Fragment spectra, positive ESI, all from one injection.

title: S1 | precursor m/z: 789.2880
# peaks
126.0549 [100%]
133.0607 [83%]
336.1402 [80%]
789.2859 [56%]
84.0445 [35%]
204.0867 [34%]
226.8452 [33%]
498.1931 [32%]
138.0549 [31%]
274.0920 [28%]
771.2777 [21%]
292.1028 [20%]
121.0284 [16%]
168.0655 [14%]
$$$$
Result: Neutral losses: H2O to 771.2777. By mass alone: 168.0655 C8H10NO3+, 138.0549 C7H8NO2+, 126.0549 C6H8NO2+, 84.0445 C4H6NO+. Commonly read as 84.0445 (glutamate or glutamine fragment), though other structures fit. Energy setting: 30.

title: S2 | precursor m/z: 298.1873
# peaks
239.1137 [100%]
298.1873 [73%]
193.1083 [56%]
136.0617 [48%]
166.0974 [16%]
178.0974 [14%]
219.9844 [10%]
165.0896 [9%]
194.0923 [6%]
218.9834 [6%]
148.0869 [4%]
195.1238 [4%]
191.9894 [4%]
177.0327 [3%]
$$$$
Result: Tentative composition C13H24N5O3+. Likely class: Carboxylic acids and derivatives. Energy setting: 30.
Peak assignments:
- 298.1873: C13H24N5O3+ precursor
- 239.1137: C10H15N4O3+ (loss of C3H9N)
- 195.1238: C9H15N4O+
- 194.0923: C9H12N3O2+
- 193.1083: C9H13N4O+
- 178.0974: C9H12N3O+
- 166.0974: C8H12N3O+
- 148.0869: C8H10N3+
- 136.0617: C5H6N5+
Candidates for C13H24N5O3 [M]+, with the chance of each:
- Diphthamide, C[N+](C)(C)C(CCc1nc(CC(N)C(=O)O)c[nH]1)C(N)=O (0.26)
- other (0.74)

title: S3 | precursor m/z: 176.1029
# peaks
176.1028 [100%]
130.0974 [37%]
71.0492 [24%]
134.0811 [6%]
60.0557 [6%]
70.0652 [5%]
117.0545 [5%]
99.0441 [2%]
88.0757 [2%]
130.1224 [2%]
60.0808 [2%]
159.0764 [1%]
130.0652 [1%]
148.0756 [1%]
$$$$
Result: [M+H]+ of C6H13N3O3; best candidate, uncertain: 5-Guanidino-2-hydroxypentanoic acid, N=C(N)NCCCC(O)C(=O)O. Energy setting: 30.
Peak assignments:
- 176.1028: C6H14N3O3+ precursor
- 134.0811: C5H12NO3+ (loss of CH2N2)
- 130.0974: C5H12N3O+ (loss of CH2O2)
- 117.0545: C5H9O3+ (loss of CH5N3)
- 99.0441: C5H7O2+ (loss of CH7N3O)
- 88.0757: C4H10NO+ (loss of C2H4N2O2)
- 71.0492: C4H7O+
- 70.0652: C4H8N+
- 60.0808: C3H10N+
Candidates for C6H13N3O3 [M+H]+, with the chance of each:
- 5-Guanidino-2-hydroxypentanoic acid, N=C(N)NCCCC(O)C(=O)O (0.61)
- other (0.39)

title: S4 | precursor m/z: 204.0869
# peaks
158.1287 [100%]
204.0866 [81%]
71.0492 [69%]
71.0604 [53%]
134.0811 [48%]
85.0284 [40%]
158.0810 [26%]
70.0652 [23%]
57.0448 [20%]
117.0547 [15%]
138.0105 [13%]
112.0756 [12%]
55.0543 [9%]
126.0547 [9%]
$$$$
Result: Neutral losses: CH2O2 to 158.0810. By mass alone: 158.0810 C7H12NO3+, 134.0811 C5H12NO3+, 126.0547 C6H8NO2+, 117.0547 C5H9O3+, 112.0756 C6H10NO+, 85.0284 C4H5O2+, 71.0604 C3H7N2+, 71.0492 C4H7O+, 70.0652 C4H8N+, 57.0448 C2H5N2+, 55.0543 C4H7+. Commonly read as 70.0652 (proline immonium), though other structures fit. Energy setting: 30.

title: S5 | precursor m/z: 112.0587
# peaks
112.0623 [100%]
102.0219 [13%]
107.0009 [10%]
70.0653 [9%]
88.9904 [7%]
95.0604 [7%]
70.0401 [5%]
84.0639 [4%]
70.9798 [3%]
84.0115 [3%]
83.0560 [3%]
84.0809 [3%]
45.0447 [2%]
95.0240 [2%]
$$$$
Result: Tentative composition C5H7N2O+. What was isolated is the M+1 isotope of that ion. Energy setting: 30.

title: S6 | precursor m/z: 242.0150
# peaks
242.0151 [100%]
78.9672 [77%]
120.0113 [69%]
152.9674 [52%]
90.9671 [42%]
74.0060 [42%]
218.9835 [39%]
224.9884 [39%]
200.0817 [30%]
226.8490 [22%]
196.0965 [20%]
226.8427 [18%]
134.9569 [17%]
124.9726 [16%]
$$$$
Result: [M+H]+ of C6H11NO5S2, probably 3-Mercaptolactate-cysteine disulfide, NC(CSSCC(O)C(=O)O)C(=O)O. Energy setting: 30.
Peak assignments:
- 242.0151: C6H12NO5S2+ precursor
- 224.9884: C6H9O5S2+ (loss of NH3)
- 152.9674: C3H5O3S2+ (loss of C3H7NO2)
- 134.9569: C3H3O2S2+
- 124.9726: C2H5O2S2+
- 120.0113: C3H6NO2S+
- 90.9671: C2H3S2+
- 78.9672: CH3S2+
- 74.0060: C2H4NS+
Candidates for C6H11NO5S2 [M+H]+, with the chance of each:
- 3-Mercaptolactate-cysteine disulfide, NC(CSSCC(O)C(=O)O)C(=O)O (0.72)
- other (0.28)

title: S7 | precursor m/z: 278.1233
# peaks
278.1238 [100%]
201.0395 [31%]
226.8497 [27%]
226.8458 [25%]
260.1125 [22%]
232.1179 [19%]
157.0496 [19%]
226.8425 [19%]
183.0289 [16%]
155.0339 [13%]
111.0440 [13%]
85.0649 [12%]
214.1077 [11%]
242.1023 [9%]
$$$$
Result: C11H20NO7+; most likely C11H19NO7 as [M+H]+. No structure assigned. Likely class: Carboxylic acids and derivatives. Energy setting: 30.
Peak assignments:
- 278.1238: C11H20NO7+ precursor
- 260.1125: C11H18NO6+ (loss of H2O)
- 242.1023: C11H16NO5+ (loss of 2 H2O)
- 232.1179: C10H18NO5+ (loss of CH2O2)
- 214.1077: C10H16NO4+ (loss of CH2O2 + H2O)
- 201.0395: C8H9O6+ (loss of C3H11NO)
- 183.0289: C8H7O5+ (loss of C3H13NO2)
- 157.0496: C7H9O4+
- 111.0440: C6H7O2+
- 85.0649: C5H9O+

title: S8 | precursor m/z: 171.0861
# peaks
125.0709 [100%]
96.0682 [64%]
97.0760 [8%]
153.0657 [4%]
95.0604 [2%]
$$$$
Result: By mass alone: 125.0709 C6H9N2O+, 97.0760 C5H9N2+. Energy setting: 30.

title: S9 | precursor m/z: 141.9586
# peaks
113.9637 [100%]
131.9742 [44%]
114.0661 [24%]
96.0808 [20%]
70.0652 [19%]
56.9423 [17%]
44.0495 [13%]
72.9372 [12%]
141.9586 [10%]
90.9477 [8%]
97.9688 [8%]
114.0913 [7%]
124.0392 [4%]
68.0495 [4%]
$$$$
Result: Reads as inorganic or metal-containing ion. This scan alone may not settle the call. Energy setting: 30.

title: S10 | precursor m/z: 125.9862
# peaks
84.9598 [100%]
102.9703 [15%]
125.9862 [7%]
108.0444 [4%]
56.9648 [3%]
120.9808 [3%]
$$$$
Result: Reads as calcium adduct ion (CaC3H4NO2+). Energy setting: 30.

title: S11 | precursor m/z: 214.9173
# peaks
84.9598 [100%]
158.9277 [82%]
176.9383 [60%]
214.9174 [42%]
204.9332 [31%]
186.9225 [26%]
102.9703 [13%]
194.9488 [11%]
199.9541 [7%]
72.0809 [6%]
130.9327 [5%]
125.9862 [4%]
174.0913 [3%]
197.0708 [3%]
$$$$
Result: Reads as inorganic or metal-containing ion. Energy setting: 30.

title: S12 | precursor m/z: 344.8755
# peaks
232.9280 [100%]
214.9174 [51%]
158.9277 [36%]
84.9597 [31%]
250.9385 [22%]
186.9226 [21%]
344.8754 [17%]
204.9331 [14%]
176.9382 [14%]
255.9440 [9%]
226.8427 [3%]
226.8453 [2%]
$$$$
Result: Reads as inorganic or metal-containing ion. Energy setting: 30.

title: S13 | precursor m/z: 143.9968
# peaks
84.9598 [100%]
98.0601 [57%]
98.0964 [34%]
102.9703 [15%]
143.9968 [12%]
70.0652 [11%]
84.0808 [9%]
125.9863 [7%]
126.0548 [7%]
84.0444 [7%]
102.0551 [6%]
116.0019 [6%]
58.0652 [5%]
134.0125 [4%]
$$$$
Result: No annotation. Energy setting: 30.

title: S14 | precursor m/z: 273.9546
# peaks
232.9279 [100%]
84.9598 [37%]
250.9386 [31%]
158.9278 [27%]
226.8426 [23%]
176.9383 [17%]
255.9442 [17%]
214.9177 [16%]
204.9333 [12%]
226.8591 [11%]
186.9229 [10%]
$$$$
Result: Reads as inorganic or metal-containing ion. Energy setting: 30.

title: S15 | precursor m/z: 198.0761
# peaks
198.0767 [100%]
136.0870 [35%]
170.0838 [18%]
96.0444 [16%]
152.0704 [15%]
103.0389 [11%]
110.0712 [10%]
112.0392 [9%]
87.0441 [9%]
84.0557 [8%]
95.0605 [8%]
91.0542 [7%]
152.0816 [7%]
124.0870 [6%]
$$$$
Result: Tentative composition C9H12NO4+. The call may need more than this one scan. Energy setting: 30.

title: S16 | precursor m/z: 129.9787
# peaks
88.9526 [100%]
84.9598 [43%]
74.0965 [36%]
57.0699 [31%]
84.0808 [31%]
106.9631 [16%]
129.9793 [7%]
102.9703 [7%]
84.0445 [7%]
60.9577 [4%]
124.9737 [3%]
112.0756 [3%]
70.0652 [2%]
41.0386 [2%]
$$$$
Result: Unassigned. Energy setting: 30.

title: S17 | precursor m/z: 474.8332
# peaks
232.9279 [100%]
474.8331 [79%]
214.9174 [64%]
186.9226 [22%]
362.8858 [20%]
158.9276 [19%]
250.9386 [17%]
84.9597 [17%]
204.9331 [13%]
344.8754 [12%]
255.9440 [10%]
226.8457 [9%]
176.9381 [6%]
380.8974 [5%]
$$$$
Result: Reads as inorganic or metal-containing ion. Energy setting: 30.

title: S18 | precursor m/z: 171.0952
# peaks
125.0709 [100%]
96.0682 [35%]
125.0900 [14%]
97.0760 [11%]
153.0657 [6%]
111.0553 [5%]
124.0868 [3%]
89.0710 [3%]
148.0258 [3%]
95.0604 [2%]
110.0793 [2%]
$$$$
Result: Tentative composition C7H12N3O2+. What was isolated is the M+1 isotope of that ion. Energy setting: 30.

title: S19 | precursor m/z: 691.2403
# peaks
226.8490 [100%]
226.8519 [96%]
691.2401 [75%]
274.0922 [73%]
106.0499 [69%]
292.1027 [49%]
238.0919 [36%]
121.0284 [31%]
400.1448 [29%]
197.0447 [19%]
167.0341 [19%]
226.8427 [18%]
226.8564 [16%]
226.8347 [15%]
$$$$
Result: Tentative composition C25H43N2O20+. Energy setting: 30.
Peak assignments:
- 691.2401: C25H43N2O20+ precursor
- 400.1448: C14H26NO12+
- 292.1027: C11H18NO8+
- 274.0922: C11H16NO7+
- 238.0919: C8H16NO7+
- 197.0447: C9H9O5+
- 167.0341: C8H7O4+
- 121.0284: C7H5O2+
- 106.0499: C3H8NO3+

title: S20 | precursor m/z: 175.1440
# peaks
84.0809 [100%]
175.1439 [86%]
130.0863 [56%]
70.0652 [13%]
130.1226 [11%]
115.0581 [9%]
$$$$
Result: C8H19N2O2+; most likely C8H18N2O2 as [M+H]+. No structure assigned. Likely class: Carboxylic acids and derivatives. Energy setting: 30.
Peak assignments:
- 175.1439: C8H19N2O2+ precursor
- 130.1226: C7H16NO+ (loss of CH3NO)
- 130.0863: C6H12NO2+ (loss of C2H7N)
- 84.0809: C5H10N+ (loss of C3H9NO2)
- 70.0652: C4H8N+
Candidates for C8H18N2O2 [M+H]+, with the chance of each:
- N6,N6-Dimethyllysine, CN(C)CCCCC(N)C(=O)O (0.38)
- 2-amino-6-(ethylamino)hexanoic acid, CCNCCCCC(N)C(=O)O (0.05)
- other (0.57)

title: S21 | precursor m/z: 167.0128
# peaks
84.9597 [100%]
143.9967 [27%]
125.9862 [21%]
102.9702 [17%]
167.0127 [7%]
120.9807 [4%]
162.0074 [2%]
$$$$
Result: Reads as inorganic or metal-containing ion. Energy setting: 30.

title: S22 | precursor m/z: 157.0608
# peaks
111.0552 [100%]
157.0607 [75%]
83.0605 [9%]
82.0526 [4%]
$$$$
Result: [M+H]+ of C6H8N2O3, probably O=C(O)C(O)Cc1c[nH]cn1. Energy setting: 30.
Peak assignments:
- 157.0607: C6H9N2O3+ precursor
- 111.0552: C5H7N2O+ (loss of CH2O2)
- 83.0605: C4H7N2+ from *Cc1c[nH]cn1
Candidates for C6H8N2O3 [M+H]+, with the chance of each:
- O=C(O)C(O)Cc1c[nH]cn1 (0.80)
- other (0.20)

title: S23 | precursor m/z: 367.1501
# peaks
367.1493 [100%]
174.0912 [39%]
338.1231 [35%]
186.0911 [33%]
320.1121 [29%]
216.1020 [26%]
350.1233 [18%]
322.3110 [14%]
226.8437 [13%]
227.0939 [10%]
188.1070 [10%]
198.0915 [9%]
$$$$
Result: Tentative composition C17H23N2O7+. Energy setting: 30.
Peak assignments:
- 367.1493: C17H23N2O7+ precursor
- 350.1233: C17H20NO7+ (loss of NH3)
- 338.1231: C16H20NO7+ (loss of CH3N)
- 320.1121: C16H18NO6+ (loss of CH5NO)
- 227.0939: C14H13NO2+•
- 216.1020: C13H14NO2+
- 198.0915: C13H12NO+
- 188.1070: C12H14NO+
- 186.0911: C12H12NO+
- 174.0912: C11H12NO+

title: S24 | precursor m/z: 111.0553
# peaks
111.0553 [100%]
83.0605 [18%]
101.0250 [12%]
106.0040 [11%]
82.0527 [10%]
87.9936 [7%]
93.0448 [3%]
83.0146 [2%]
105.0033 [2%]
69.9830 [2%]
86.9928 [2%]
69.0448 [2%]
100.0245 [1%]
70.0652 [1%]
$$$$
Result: Ion formula C5H7N2O+; adduct and structure open. May be an in-source fragment. Energy setting: 30.

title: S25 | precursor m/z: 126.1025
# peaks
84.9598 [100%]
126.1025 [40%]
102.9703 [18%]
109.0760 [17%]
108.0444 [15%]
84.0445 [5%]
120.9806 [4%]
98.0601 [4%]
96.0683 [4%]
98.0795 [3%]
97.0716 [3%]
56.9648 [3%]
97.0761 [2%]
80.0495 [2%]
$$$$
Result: Tentative composition C6H12N3+. The call may need more than this one scan. Energy setting: 30.

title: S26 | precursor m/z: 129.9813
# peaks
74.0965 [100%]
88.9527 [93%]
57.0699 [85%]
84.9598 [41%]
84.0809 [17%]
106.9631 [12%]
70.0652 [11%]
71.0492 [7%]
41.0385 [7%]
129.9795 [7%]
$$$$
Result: Neutral losses: CH3NO to 84.9598. Energy setting: 30.

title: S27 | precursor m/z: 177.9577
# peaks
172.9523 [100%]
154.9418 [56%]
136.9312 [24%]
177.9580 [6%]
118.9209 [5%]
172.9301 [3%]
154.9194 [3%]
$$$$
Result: Reads as inorganic or metal-containing ion. Energy setting: 30.

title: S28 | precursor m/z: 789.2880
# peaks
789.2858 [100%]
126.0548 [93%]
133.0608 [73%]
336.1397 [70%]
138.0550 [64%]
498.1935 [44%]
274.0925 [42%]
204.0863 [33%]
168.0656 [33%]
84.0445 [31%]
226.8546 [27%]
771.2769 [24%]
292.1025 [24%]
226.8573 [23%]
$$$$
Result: Neutral losses: H2O to 771.2769. By mass alone: 168.0656 C8H10NO3+, 138.0550 C7H8NO2+, 126.0548 C6H8NO2+, 84.0445 C4H6NO+. Commonly read as 84.0445 (glutamate or glutamine fragment), though other structures fit. Energy setting: 30.

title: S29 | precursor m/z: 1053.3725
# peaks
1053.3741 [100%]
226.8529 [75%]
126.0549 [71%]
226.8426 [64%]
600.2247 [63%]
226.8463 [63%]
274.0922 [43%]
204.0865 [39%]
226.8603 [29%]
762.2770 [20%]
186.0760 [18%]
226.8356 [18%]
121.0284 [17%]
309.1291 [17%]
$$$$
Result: Tentative composition C39H65N4O29+. Energy setting: 30.
Peak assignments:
- 1053.3741: C39H65N4O29+ precursor
- 762.2770: C28H48N3O21+
- 600.2247: C22H38N3O16+
- 309.1291: C11H21N2O8+
- 274.0922: C11H16NO7+
- 204.0865: C8H14NO5+
- 186.0760: C8H12NO4+
- 126.0549: C6H8NO2+
- 121.0284: C7H5O2+
